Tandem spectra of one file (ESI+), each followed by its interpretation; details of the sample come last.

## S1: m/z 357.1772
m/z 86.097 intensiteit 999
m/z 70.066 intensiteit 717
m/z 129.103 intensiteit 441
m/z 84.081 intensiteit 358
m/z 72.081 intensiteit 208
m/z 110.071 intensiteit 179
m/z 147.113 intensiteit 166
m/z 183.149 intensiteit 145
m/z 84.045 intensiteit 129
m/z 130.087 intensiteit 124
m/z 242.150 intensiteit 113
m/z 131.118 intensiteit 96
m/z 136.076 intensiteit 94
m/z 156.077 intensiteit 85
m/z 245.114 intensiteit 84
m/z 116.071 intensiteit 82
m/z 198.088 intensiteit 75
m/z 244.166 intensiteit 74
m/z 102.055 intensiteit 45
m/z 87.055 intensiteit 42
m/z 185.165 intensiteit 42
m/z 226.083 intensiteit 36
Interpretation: Tentative composition C15H25N4O6+. Observed at 0.8 min.
Annotated peaks: m/z 245.114 C10H17N2O5+; m/z 244.166 C11H22N3O3+; m/z 242.150 C11H20N3O3+; m/z 198.088 C8H12N3O3+; m/z 185.165 C10H21N2O+; m/z 183.149 C10H19N2O+; m/z 156.077 C6H10N3O2+; m/z 147.113 C6H15N2O2+; m/z 136.076 C8H10NO+; m/z 131.118 C6H15N2O+; m/z 130.087 C6H12NO2+; m/z 129.103 C6H13N2O+; m/z 116.071 C5H10NO2+; m/z 110.071 C5H8N3+; m/z 102.055 C4H8NO2+; m/z 87.055 C3H7N2O+; m/z 86.097 C5H12N+; m/z 84.081 C5H10N+; m/z 84.045 C4H6NO+; m/z 72.081 C4H10N+; m/z 70.066 C4H8N+

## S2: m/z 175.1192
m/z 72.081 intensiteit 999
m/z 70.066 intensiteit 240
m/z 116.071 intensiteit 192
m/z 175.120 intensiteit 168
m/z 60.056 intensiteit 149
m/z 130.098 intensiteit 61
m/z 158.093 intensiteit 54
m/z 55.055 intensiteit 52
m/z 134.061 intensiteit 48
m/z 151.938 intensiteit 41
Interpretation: [M+H]+ of C6H14N4O2, probably Arginine, NC(N)=NCCCC(N)C(=O)O. Likely class: Carboxylic acids and derivatives. Observed at 1.3 min.
Chance of each structure for C6H14N4O2 [M+H]+: Arginine, NC(N)=NCCCC(N)C(=O)O 80%; something else 20%
Annotated peaks: m/z 175.120 C6H15N4O2+ precursor; m/z 158.093 C6H12N3O2+ loss of NH3; m/z 130.098 C5H12N3O+ loss of CH3NO; m/z 116.071 C5H10NO2+ from *CCCC(N)C(=O)O; m/z 72.081 C4H10N+; m/z 70.066 C4H8N+; m/z 55.055 C4H7+

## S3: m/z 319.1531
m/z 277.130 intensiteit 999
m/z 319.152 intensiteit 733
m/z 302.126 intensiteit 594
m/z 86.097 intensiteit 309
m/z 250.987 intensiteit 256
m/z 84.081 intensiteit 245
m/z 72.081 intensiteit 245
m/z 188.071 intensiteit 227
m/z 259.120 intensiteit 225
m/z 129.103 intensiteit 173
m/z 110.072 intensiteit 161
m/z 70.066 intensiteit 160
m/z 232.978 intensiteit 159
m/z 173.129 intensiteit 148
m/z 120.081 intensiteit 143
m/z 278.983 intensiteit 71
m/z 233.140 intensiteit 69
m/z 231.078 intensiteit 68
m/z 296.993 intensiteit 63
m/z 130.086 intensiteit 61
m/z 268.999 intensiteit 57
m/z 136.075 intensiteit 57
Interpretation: Tentative composition C14H19N6O3+. This scan alone may not settle the call. Observed at 1.7 min.
Annotated peaks: m/z 319.152 C14H19N6O3+ precursor; m/z 302.126 C14H16N5O3+ loss of NH3; m/z 277.130 C13H17N4O3+ loss of CH2N2; m/z 259.120 C13H15N4O2+ loss of CH4N2O; m/z 233.140 C12H17N4O+ loss of C2H2N2O2; m/z 231.078 C12H11N2O3+ loss of C2H8N4; m/z 188.071 C11H10NO2+; m/z 136.075 C8H10NO+; m/z 130.086 C6H12NO2+; m/z 129.103 C6H13N2O+; m/z 120.081 C8H10N+; m/z 110.072 C5H8N3+; m/z 86.097 C5H12N+; m/z 84.081 C5H10N+; m/z 72.081 C4H10N+; m/z 70.066 C4H8N+

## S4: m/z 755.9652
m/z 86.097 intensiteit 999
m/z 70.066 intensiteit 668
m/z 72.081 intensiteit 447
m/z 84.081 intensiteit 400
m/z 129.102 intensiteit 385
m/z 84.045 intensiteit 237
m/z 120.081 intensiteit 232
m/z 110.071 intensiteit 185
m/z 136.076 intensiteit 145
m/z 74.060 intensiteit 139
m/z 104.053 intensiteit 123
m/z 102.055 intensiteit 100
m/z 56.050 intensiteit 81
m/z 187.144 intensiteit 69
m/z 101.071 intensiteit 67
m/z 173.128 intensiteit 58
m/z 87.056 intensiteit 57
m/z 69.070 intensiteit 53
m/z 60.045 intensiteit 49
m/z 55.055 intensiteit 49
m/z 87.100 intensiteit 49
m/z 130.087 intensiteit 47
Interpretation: Low-mass fragments fit 136.076 C8H10NO+, 129.102 C6H13N2O+, 120.081 C8H10N+, 110.071 C5H8N3+, 102.055 C4H8NO2+, 101.071 C4H9N2O+, 87.056 C3H7N2O+, 86.097 C5H12N+, 84.081 C5H10N+, 84.045 C4H6NO+, 74.060 C3H8NO+, 72.081 C4H10N+, 70.066 C4H8N+, 69.070 C5H9+, 56.050 C3H6N+. No formula scored well. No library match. Observed at 3.9 min.

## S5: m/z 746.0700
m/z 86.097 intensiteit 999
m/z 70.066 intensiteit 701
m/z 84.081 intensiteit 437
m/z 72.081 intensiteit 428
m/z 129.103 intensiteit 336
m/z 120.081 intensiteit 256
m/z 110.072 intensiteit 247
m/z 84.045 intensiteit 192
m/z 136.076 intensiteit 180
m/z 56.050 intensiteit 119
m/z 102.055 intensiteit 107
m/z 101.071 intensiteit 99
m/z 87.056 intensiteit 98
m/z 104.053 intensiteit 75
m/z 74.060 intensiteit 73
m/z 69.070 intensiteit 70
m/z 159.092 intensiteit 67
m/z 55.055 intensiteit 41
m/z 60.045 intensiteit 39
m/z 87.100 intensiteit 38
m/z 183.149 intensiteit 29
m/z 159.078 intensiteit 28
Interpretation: Low-mass fragments fit 159.092 C10H11N2+, 136.076 C8H10NO+, 129.103 C6H13N2O+, 120.081 C8H10N+, 110.072 C5H8N3+, 102.055 C4H8NO2+, 101.071 C4H9N2O+, 87.056 C3H7N2O+, 86.097 C5H12N+, 84.081 C5H10N+, 84.045 C4H6NO+, 74.060 C3H8NO+, 72.081 C4H10N+, 70.066 C4H8N+, 69.070 C5H9+, 56.050 C3H6N+. No formula scored well. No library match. Observed at 4.3 min.

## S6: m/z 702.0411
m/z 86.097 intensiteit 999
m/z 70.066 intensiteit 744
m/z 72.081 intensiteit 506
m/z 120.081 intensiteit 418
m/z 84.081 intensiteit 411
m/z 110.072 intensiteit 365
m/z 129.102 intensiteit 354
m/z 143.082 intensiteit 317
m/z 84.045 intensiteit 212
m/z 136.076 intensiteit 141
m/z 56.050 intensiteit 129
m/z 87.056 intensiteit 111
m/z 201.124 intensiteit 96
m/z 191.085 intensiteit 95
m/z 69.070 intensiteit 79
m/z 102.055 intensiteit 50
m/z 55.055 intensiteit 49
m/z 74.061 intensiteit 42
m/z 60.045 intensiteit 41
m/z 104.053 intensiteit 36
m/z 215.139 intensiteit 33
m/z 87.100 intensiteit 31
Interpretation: Low-mass fragments fit 143.082 C6H11N2O2+, 136.076 C8H10NO+, 129.102 C6H13N2O+, 120.081 C8H10N+, 110.072 C5H8N3+, 87.056 C3H7N2O+, 86.097 C5H12N+, 84.081 C5H10N+, 84.045 C4H6NO+, 72.081 C4H10N+, 70.066 C4H8N+, 69.070 C5H9+, 56.050 C3H6N+. No formula scored well. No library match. Observed at 4.6 min.

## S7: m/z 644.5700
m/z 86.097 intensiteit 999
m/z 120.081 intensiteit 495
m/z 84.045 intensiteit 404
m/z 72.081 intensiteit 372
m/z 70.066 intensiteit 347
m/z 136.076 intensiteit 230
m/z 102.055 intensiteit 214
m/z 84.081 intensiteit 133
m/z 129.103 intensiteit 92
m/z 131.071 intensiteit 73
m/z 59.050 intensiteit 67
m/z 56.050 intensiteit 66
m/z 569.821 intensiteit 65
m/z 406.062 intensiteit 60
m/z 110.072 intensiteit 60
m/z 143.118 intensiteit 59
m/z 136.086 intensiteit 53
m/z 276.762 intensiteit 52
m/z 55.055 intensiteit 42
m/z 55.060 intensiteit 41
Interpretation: Low-mass fragments fit 143.118 C7H15N2O+, 136.076 C8H10NO+, 131.071 C6H11O3+, 129.103 C6H13N2O+, 120.081 C8H10N+, 102.055 C4H8NO2+, 86.097 C5H12N+, 84.081 C5H10N+, 84.045 C4H6NO+, 72.081 C4H10N+, 70.066 C4H8N+, 59.050 C3H7O+, 56.050 C3H6N+. No formula scored well. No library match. Observed at 5.3 min.

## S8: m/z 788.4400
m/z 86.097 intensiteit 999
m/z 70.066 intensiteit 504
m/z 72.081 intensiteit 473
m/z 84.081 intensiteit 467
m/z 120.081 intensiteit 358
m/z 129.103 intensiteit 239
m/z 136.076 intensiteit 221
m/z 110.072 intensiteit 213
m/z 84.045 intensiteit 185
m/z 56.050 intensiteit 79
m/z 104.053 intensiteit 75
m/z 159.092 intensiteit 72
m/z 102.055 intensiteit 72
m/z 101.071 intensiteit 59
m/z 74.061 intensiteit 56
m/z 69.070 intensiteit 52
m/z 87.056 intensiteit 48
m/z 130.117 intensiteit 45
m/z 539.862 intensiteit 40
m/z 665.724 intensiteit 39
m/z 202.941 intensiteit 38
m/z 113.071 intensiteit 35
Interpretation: Low-mass fragments fit 159.092 C10H11N2+, 136.076 C8H10NO+, 129.103 C6H13N2O+, 120.081 C8H10N+, 110.072 C5H8N3+, 102.055 C4H8NO2+, 101.071 C4H9N2O+, 86.097 C5H12N+, 84.081 C5H10N+, 84.045 C4H6NO+, 74.061 C3H8NO+, 72.081 C4H10N+, 70.066 C4H8N+, 69.070 C5H9+, 56.050 C3H6N+. No formula scored well. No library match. Observed at 5.3 min.

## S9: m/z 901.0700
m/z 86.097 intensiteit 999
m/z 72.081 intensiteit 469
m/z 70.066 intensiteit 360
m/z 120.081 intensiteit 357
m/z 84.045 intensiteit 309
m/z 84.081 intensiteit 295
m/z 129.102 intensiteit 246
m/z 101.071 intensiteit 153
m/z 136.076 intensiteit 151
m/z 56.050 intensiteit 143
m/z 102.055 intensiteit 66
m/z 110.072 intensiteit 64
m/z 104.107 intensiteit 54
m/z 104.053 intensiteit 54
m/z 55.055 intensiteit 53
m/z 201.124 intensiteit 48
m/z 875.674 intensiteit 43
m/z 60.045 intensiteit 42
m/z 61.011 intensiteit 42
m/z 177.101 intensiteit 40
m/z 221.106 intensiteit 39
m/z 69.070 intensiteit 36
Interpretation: Low-mass fragments fit 136.076 C8H10NO+, 120.081 C8H10N+, 110.072 C5H8N3+, 104.107 C5H14NO+, 102.055 C4H8NO2+, 101.071 C4H9N2O+, 86.097 C5H12N+, 84.081 C5H10N+, 84.045 C4H6NO+, 72.081 C4H10N+, 70.066 C4H8N+, 56.050 C3H6N+, 55.055 C4H7+. No formula scored well. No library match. Observed at 6.0 min.

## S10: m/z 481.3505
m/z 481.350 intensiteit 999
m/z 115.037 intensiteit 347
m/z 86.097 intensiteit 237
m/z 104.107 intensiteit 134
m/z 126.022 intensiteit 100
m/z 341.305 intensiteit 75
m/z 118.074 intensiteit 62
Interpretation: Low-mass fragments fit 104.107 C5H14NO+, 86.097 C5H12N+. No formula scored well. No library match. Observed at 7.2 min.

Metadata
Organism: Mus musculus
Instrument: Q Exactive
Extract: methanol-water (1:1)
Method: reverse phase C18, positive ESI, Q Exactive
Material: caecum
Title: ABX 3D Mouse Plates 1-16
Repository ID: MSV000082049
